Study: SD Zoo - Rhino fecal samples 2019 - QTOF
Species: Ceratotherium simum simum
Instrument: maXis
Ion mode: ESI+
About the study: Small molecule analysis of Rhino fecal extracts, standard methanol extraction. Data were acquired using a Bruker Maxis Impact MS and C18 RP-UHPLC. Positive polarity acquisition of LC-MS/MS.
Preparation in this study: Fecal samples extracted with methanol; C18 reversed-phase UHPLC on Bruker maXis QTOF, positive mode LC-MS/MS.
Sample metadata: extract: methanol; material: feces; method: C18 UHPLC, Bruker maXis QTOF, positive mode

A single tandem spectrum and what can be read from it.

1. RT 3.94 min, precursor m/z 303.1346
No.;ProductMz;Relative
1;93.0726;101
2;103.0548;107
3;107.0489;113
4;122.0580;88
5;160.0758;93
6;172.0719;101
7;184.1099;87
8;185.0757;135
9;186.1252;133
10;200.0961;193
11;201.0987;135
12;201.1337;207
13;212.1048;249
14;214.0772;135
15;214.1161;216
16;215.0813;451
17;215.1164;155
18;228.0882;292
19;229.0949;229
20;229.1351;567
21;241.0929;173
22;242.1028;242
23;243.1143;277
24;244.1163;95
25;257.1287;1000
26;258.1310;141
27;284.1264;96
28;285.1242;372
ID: C16H19N2O4+; most likely C16H18N2O4 as [M+H]+. No structure assigned. This scan alone may not settle the call.
Assigned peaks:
- 103.0548 = C8H7+
- 107.0489 = C7H7O+
- 160.0758 = C10H10NO+
- 215.0813 = C12H11N2O2+
- 215.1164 = C13H15N2O+
- 229.0949 = C13H13N2O2+
- 229.1351 = C14H17N2O+
- 243.1143 = C14H15N2O2+
- 257.1287 = C15H17N2O2+
- 285.1242 = C16H17N2O3+
Ranked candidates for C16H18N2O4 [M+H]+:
- 13% C=CC1=C(C)C(=O)NC1=CC1=C(C)C(CCC(=O)O)C(=O)N1
- 12% C=CC1=C(C)C(=CC2=C(C)C(CCC(=O)O)C(=O)N2)NC1=O
- 75% none of these
